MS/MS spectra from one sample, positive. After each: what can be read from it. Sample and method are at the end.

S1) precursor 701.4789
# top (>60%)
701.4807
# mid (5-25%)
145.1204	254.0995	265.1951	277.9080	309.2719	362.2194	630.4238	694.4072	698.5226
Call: Ion formula C36H70NaO11+; adduct and structure open. Another ion of the same compound would help confirm this. It comes off at 8.0 min.

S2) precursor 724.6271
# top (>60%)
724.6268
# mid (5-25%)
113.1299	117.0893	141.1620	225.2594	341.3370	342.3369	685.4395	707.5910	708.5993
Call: No formula scored well. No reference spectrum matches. It comes off at 9.0 min.

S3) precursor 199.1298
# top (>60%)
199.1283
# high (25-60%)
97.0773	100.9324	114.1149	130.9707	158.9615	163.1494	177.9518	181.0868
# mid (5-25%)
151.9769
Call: No formula scored well. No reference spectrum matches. It comes off at 9.1 min.

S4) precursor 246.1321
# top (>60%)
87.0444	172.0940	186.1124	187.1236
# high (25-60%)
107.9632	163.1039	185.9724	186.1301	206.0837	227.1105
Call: Low-mass fragments fit 87.0444 C4H7O2+. No formula scored well. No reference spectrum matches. It comes off at 9.8 min.

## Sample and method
Species: Homo sapiens
Instrument: maXis
Study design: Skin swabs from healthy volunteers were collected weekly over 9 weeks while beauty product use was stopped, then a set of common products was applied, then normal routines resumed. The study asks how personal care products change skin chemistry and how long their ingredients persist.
Clinical group: healthy
Time: week 0
Method: C18 positive ESI, maXis Q-TOF
Material: skin swab, Face
Treatment: personal products before study
Project: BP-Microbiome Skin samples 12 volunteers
